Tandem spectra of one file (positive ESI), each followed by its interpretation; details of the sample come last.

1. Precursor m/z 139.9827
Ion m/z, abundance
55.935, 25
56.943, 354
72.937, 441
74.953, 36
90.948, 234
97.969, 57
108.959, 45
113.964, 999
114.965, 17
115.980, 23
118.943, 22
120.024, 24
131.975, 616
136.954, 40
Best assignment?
Reads as inorganic or metal-containing ion. Elutes at 12 s.

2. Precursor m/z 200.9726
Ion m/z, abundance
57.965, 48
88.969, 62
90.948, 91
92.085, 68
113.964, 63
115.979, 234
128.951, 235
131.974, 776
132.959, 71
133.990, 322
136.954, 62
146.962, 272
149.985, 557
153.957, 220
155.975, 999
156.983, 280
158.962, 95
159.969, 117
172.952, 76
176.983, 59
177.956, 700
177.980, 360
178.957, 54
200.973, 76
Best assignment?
Reads as inorganic or metal-containing ion. Elutes at 14 s.

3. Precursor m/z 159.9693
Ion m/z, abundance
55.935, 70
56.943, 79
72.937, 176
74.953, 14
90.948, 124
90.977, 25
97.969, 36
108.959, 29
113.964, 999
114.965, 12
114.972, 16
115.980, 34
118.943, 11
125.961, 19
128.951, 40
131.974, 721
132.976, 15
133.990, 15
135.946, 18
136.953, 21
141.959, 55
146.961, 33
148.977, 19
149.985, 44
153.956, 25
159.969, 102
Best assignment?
Reads as inorganic or metal-containing ion. Elutes at 15 s.

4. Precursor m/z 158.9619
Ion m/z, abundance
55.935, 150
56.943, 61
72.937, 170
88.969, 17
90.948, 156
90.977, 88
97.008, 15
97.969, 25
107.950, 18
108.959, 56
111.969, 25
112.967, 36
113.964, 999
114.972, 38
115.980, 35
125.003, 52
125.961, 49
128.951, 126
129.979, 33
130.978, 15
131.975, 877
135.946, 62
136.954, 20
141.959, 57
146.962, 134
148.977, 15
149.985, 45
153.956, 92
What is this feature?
Reads as inorganic or metal-containing ion. Elutes at 16 s.

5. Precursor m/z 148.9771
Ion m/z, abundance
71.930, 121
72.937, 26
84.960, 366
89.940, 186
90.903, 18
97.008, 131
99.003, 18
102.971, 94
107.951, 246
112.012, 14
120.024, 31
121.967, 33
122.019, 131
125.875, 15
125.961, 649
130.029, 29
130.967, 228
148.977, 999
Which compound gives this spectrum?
Reads as inorganic or metal-containing ion. Elutes at 17 s.

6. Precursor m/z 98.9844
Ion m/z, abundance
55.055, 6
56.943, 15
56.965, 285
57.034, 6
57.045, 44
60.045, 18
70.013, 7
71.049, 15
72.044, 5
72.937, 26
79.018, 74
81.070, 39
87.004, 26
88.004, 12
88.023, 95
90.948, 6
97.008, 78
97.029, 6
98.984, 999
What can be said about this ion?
Tentative composition C2H4KO2+. This spectrum alone may not be enough to confirm it. Elutes at 18 s.

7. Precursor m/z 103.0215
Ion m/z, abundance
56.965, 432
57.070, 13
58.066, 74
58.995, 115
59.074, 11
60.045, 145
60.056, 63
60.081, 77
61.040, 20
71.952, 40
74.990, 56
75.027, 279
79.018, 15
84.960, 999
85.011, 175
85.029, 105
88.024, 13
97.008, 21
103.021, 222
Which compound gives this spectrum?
Precursor loses H2O to 85.011, CO to 75.027. Formula: undetermined. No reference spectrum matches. Elutes at 18 s.

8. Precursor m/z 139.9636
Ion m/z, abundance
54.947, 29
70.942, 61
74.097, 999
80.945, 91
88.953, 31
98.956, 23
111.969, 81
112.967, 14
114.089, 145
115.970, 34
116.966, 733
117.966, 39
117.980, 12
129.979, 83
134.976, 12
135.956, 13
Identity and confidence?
Reads as inorganic or metal-containing ion. Elutes at 19 s.

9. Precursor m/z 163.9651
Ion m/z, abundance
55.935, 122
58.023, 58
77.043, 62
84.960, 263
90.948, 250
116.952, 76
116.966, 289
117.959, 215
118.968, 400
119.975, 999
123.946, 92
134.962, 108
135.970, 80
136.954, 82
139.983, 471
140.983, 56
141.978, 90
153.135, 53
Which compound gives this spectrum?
Reads as inorganic or metal-containing ion. Elutes at 19 s.

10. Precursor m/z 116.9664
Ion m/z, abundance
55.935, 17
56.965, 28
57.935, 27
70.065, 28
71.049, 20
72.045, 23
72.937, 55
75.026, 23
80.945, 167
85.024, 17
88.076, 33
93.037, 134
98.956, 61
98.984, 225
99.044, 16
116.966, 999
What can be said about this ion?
Reads as inorganic or metal-containing ion. Elutes at 19 s.

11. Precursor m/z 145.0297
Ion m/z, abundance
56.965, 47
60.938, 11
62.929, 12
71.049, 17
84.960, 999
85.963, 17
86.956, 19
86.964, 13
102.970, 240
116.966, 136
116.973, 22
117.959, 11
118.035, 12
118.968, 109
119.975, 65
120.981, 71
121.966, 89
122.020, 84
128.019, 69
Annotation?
Reads as inorganic or metal-containing ion. Elutes at 20 s.

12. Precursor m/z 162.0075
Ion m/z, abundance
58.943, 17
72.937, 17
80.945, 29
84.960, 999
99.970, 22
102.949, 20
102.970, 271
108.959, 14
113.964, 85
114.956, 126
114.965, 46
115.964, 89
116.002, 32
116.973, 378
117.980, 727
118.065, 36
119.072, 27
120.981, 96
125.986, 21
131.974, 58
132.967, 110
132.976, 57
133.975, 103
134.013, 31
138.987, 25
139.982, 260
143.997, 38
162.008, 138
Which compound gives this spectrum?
Reads as inorganic or metal-containing ion. Elutes at 20 s.

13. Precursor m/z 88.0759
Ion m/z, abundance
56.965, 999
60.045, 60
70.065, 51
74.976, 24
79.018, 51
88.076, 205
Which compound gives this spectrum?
Tentative composition C4H10NO+. Some main peaks are unassigned, so the spectrum may be mixed. Elutes at 21 s.

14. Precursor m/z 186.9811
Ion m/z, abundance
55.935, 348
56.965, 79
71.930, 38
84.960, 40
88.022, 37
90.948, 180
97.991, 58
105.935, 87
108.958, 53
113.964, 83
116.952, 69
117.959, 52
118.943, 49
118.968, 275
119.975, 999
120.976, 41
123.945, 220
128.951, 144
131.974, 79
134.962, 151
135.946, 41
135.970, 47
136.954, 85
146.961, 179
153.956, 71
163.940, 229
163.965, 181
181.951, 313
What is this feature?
Reads as inorganic or metal-containing ion. Elutes at 21 s.

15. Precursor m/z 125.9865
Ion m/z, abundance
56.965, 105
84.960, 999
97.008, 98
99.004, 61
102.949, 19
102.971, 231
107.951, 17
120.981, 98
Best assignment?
Reads as inorganic or metal-containing ion. Elutes at 22 s.

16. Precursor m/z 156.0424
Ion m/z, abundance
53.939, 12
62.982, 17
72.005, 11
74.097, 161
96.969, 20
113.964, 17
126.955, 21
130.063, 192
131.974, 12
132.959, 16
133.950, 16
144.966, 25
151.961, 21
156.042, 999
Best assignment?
Precursor loses C3H9N to 96.969. Formula: undetermined. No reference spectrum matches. Elutes at 22 s.

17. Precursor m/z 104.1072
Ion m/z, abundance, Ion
56.965, 34, 
58.066, 127, C3H8N+ dimethyliminium
58.995, 26, 
60.045, 5, 
60.081, 176, C3H10N+ protonated trimethylamine
61.011, 128, 
61.040, 17, 
75.027, 12, 
84.960, 51, 
85.011, 14, 
85.029, 7, 
86.993, 5, 
87.027, 45, 
104.107, 999, precursor
Best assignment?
Likely Choline, C[N+](C)(C)CCO (C5H14NO, [M]+). Class: Organonitrogen compounds. Elutes at 22 s.
Candidates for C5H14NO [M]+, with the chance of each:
Choline, C[N+](C)(C)CCO (86%)
none of these (14%)

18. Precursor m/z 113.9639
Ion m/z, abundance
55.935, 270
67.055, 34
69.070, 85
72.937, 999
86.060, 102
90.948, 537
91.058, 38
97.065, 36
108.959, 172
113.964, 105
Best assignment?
Reads as iron adduct ion (FeC2H4NO+). Elutes at 23 s.

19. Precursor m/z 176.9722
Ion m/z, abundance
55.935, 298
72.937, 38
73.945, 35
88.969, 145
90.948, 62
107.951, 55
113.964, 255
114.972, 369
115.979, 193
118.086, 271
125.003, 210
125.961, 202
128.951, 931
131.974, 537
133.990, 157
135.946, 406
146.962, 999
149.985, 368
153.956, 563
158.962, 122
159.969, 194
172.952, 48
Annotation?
Reads as inorganic or metal-containing ion. Elutes at 23 s.

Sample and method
Run type: pooled QC
Method: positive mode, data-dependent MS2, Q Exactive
Project: Metabolomics Workbench ST000288 - GNPS - Metabolomic profiling of AML Cell Lines
